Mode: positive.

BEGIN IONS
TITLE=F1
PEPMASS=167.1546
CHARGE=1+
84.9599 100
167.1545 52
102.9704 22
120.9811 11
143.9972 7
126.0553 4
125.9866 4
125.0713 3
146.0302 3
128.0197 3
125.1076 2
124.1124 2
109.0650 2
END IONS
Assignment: Ion formula probably C10H19N2+. The call may need more than this one scan. Some main peaks are unassigned, so the spectrum may be mixed. RT 2.7 min.

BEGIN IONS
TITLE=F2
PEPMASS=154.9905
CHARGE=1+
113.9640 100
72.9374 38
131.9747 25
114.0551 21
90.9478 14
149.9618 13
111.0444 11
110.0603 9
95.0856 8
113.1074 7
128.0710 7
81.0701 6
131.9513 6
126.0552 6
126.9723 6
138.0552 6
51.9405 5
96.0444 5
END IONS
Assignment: Probably not a sample metabolite as such: iron adduct ion, FeC4H7N2O+. RT 2.7 min.

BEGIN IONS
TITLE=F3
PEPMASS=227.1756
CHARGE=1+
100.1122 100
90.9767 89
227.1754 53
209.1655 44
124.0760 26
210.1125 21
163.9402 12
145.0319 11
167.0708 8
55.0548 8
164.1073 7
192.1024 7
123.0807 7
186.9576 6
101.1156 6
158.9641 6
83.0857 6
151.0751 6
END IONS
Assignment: Ion formula probably C12H23N2O2+. RT 2.7 min.
Annotated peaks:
  55.0548 = C4H7+
  83.0857 = C6H11+
  100.1122 = C6H14N+
  123.0807 = C8H11O+
  124.0760 = C7H10NO+
  164.1073 = C10H14NO+ (loss of C2H9NO)
  209.1655 = C12H21N2O+ (loss of H2O)
  227.1754 = C12H23N2O2+ (precursor)
Ranked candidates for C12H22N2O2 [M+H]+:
  1,8-diazacyclotetradecane-2,7-dione, O=C1CCCCC(=O)NCCCCCCN1 0.23
  none of these 0.77

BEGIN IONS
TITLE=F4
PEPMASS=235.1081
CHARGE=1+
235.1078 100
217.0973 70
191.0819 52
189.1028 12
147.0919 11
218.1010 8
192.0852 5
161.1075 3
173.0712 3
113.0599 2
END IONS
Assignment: [M+H]+ of C12H14N2O3; best candidate, uncertain: 4-(2-hydroxyethyl)-6,7-dimethyl-1H-quinoxaline-2,3-dione, Cc1cc2[nH]c(=O)c(=O)n(CCO)c2cc1C. RT 2.7 min.
Annotated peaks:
  147.0919 = C9H11N2+ (loss of C3H4O3)
  161.1075 = C10H13N2+ (loss of C2H2O3)
  189.1028 = C11H13N2O+ (loss of CH2O2)
  191.0819 = C10H11N2O2+ (loss of C2H4O)
  217.0973 = C12H13N2O2+ (loss of H2O)
  235.1078 = C12H15N2O3+ (precursor)
Ranked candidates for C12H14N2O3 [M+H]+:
  4-(2-hydroxyethyl)-6,7-dimethyl-1H-quinoxaline-2,3-dione, Cc1cc2[nH]c(=O)c(=O)n(CCO)c2cc1C 0.56
  none of these 0.44

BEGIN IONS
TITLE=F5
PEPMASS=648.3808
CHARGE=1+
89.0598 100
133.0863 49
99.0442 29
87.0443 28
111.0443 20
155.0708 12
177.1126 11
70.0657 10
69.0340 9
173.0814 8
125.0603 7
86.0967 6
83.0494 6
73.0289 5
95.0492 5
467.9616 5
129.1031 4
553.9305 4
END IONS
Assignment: C28H58NO15+; most likely C28H54O15 as [M+NH4]+. No structure assigned. RT 2.8 min.
Annotated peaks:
  69.0340 = C4H5O+
  73.0289 = C3H5O2+
  83.0494 = C5H7O+
  87.0443 = C4H7O2+
  89.0598 = C4H9O2+
  95.0492 = C6H7O+
  99.0442 = C5H7O2+
  111.0443 = C6H7O2+
  125.0603 = C7H9O2+
  133.0863 = C6H13O3+
  155.0708 = C8H11O3+
  173.0814 = C8H13O4+
  177.1126 = C8H17O4+

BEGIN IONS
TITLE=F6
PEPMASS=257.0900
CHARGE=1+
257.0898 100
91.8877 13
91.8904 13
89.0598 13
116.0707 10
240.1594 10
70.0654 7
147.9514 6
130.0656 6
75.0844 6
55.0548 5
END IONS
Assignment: Ion formula C12H14N2NaO3+; adduct and structure open. Another ion of the same compound would help confirm this. RT 2.8 min.

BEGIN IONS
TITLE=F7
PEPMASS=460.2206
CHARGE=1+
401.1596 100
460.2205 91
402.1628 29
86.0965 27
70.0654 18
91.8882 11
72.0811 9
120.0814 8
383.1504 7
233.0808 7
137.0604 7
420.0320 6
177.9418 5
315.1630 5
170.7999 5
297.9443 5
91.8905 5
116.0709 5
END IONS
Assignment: [M+Na]+ of C25H31N3O4; a weak lead is Dicoumaroyl Spermidine, O=C(C=Cc1ccc(O)cc1)NCCCCNCCCNC(=O)C=Cc1ccc(O)cc1 or something close to it. Another ion of the same compound would help confirm this. RT 2.8 min.
Annotated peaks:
  70.0654 = C4H8N+
  72.0811 = C4H10N+
  86.0965 = C5H12N+
  116.0709 = C5H10NO2+
  120.0814 = C8H10N+
  137.0604 = C8H9O2+
  233.0808 = C13H13O4+
  401.1596 = C23H24NNaO4+•
  460.2205 = C25H31N3NaO4+ (precursor)

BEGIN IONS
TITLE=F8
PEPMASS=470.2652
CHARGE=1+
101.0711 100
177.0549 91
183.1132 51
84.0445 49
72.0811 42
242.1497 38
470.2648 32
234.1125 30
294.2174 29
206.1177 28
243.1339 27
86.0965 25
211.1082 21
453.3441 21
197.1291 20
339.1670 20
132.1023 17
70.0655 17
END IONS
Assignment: C26H36N3O5+; most likely C26H35N3O5 as [M+H]+. No structure assigned. This scan alone may not settle the call. RT 2.8 min.
Annotated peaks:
  70.0655 = C4H8N+
  72.0811 = C4H10N+
  84.0445 = C4H6NO+
  86.0965 = C5H12N+
  101.0711 = C4H9N2O+
  132.1023 = C6H14NO2+
  177.0549 = C10H9O3+
  183.1132 = C9H15N2O2+
  197.1291 = C10H17N2O2+
  206.1177 = C12H16NO2+
  211.1082 = C10H15N2O3+
  234.1125 = C13H16NO3+
  242.1497 = C11H20N3O3+
  243.1339 = C11H19N2O4+
  294.2174 = C16H28N3O2+
  470.2648 = C26H36N3O5+ (precursor)

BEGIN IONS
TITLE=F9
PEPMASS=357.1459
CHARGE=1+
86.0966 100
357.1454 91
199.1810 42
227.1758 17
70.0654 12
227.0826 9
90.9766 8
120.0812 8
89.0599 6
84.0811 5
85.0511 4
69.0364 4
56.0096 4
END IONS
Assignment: By mass alone: 120.0812 C8H10N+, 89.0599 C4H9O2+, 86.0966 C5H12N+, 84.0811 C5H10N+, 70.0654 C4H8N+. Possible markers: 86.0966 (leucine or isoleucine immonium). Formula: undetermined. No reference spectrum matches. RT 2.8 min.

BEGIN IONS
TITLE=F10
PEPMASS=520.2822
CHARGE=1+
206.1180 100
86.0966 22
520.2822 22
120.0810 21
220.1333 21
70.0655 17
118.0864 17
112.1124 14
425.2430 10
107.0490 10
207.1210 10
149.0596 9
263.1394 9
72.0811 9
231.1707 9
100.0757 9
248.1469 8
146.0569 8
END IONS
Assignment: By mass alone: 120.0810 C8H10N+, 118.0864 C5H12NO2+, 112.1124 C7H14N+, 107.0490 C7H7O+, 100.0757 C5H10NO+, 86.0966 C5H12N+, 72.0811 C4H10N+, 70.0655 C4H8N+. Possible markers: 120.0810 (phenylalanine immonium), 86.0966 (leucine or isoleucine immonium), 70.0655 (proline immonium). Formula: undetermined. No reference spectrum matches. RT 2.8 min.

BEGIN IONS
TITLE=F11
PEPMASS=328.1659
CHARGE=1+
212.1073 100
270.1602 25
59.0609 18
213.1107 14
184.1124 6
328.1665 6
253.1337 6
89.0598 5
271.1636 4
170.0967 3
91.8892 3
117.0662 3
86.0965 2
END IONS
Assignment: Ion formula probably C18H22N3O3+. RT 2.8 min.
Annotated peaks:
  59.0609 = C2H7N2+
  184.1124 = C13H14N+
  212.1073 = C14H14NO+
  253.1337 = C16H17N2O+ (loss of C2H5NO2)
  270.1602 = C16H20N3O+ (loss of C2H2O2)
  328.1665 = C18H22N3O3+ (precursor)

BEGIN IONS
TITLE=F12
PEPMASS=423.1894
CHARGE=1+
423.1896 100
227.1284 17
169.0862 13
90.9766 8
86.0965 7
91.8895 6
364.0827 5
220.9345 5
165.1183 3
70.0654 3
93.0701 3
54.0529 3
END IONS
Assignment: C22H28N2NaO5+; most likely C22H28N2O5 as [M+Na]+. No structure assigned. Another ion of the same compound would help confirm this. RT 2.8 min.
Annotated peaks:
  70.0654 = C4H8N+
  86.0965 = C5H12N+
  93.0701 = C7H9+
  169.0862 = C9H13O3+
  227.1284 = C12H19O4+
  423.1896 = C22H28N2NaO5+ (precursor)

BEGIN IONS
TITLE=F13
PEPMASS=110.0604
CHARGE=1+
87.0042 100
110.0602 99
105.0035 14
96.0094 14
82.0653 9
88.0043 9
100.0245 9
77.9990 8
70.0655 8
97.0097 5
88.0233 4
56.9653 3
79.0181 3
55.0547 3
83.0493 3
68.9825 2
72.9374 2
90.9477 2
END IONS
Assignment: Ion formula probably C6H8NO+. Possibly formed in the source. Some main peaks are unassigned, so the spectrum may be mixed. RT 2.9 min.

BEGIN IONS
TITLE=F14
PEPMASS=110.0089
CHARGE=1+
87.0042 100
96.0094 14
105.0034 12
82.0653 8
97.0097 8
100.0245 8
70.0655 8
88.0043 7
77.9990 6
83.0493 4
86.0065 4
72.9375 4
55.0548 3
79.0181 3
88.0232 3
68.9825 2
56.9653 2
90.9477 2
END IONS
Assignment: Probably not a sample metabolite as such: magnesium adduct ion, MgC3H4NO2+. RT 2.9 min.

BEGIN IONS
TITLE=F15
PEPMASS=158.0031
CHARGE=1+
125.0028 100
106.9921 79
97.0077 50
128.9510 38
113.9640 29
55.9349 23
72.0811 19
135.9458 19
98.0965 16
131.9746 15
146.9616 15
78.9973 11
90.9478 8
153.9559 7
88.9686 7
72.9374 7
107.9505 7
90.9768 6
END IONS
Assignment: Formula: undetermined. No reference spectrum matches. RT 2.9 min.

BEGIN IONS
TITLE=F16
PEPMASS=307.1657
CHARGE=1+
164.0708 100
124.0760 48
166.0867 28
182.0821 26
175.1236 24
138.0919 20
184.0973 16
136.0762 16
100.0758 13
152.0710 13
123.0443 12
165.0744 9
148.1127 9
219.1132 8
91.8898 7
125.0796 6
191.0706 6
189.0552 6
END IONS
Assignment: Ion formula probably C16H23N2O4+. This scan alone may not settle the call. RT 2.9 min.
Annotated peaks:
  100.0758 = C5H10NO+
  123.0443 = C7H7O2+
  124.0760 = C7H10NO+
  136.0762 = C8H10NO+
  138.0919 = C8H12NO+
  148.1127 = C10H14N+
  152.0710 = C8H10NO2+
  164.0708 = C9H10NO2+
  166.0867 = C9H12NO2+
  175.1236 = C11H15N2+
  182.0821 = C9H12NO3+
  184.0973 = C9H14NO3+
  189.0552 = C11H9O3+
  191.0706 = C11H11O3+
  219.1132 = C12H15N2O2+ (loss of C4H8O2)

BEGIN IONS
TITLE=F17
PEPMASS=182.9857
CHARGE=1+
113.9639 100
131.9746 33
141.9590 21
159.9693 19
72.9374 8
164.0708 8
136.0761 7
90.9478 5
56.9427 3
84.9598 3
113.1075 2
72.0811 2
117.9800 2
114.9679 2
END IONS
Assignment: Likely inorganic or metal-containing ion. RT 2.9 min.

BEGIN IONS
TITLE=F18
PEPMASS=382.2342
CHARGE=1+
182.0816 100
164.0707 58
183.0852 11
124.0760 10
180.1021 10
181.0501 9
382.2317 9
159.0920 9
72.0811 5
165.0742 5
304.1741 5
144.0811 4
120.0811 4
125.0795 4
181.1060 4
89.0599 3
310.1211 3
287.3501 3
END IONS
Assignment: By mass alone: 159.0920 C10H11N2+, 124.0760 C7H10NO+, 72.0811 C4H10N+. Ranked ion formulas (unconfirmed): C19H32N3O5+, score 0.47. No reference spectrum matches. RT 2.9 min.

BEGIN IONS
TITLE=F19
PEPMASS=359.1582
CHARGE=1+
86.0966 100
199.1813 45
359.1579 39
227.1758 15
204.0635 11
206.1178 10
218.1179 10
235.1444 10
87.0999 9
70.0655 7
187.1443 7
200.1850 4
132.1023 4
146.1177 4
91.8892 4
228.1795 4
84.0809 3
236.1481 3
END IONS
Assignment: C17H24N2NaO5+; most likely C17H24N2O5 as [M+Na]+. No structure assigned. This scan alone may not settle the call. RT 3.0 min.
Annotated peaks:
  70.0655 = C4H8N+
  86.0966 = C5H12N+
  132.1023 = C6H14NO2+
  146.1177 = C7H16NO2+
  187.1443 = C9H19N2O2+
  204.0635 = C9H11NNaO3+
  206.1178 = C12H16NO2+
  218.1179 = C13H16NO2+
  235.1444 = C13H19N2O2+
  359.1579 = C17H24N2NaO5+ (precursor)

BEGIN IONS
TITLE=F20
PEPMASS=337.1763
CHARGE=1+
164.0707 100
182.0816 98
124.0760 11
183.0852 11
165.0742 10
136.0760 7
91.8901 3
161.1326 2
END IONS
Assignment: C17H25N2O5+; most likely C17H24N2O5 as [M+H]+. No structure assigned. This scan alone may not settle the call. RT 3.0 min.
Annotated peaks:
  124.0760 = C7H10NO+
  136.0760 = C8H10NO+
  164.0707 = C9H10NO2+
  182.0816 = C9H12NO3+

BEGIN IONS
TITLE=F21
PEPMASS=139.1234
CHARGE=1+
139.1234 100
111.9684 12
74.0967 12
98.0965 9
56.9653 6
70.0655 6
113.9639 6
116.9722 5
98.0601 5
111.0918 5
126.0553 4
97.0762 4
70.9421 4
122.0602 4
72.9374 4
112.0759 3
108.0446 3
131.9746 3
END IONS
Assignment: Ion formula probably C8H15N2+. This scan alone may not settle the call. RT 3.0 min.

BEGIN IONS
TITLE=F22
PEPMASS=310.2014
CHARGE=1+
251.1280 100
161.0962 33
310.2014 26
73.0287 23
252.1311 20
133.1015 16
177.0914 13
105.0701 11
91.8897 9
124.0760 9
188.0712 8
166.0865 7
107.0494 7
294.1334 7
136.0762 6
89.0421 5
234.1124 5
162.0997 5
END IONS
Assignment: C17H28NO4+; most likely C17H28NO4 as [M]+. No structure assigned. RT 3.0 min.
Annotated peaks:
  73.0287 = C3H5O2+
  105.0701 = C8H9+
  107.0494 = C7H7O+
  124.0760 = C7H10NO+
  133.1015 = C10H13+
  136.0762 = C8H10NO+
  161.0962 = C11H13O+
  166.0865 = C9H12NO2+
  177.0914 = C11H13O2+
  251.1280 = C14H19O4+ (loss of C3H9N)
  310.2014 = C17H28NO4+ (precursor)

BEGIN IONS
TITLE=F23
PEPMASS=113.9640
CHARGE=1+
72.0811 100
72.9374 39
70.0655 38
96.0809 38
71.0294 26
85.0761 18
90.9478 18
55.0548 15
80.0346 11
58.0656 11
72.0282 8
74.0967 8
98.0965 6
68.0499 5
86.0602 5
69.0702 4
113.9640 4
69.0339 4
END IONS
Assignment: Formula: undetermined. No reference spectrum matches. RT 3.0 min.

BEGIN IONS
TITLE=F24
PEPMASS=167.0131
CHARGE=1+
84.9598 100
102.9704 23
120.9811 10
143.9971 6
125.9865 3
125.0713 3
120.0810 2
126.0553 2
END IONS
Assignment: Likely inorganic or metal-containing ion. RT 3.0 min.

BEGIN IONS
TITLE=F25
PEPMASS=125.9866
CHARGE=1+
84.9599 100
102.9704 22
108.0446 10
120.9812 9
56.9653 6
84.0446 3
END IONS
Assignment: Probably not a sample metabolite as such: calcium adduct ion, CaC3H4NO2+. RT 3.1 min.

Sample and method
Sample origin: Homo sapiens
MS platform: Q Exactive
Study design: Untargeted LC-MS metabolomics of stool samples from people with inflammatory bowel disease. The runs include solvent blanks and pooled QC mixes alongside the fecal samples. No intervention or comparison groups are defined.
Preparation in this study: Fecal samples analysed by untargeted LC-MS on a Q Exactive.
Material: feces
Clinical group: inflammatory bowel disease
Data set: IBD Stool Samples Metabolomics
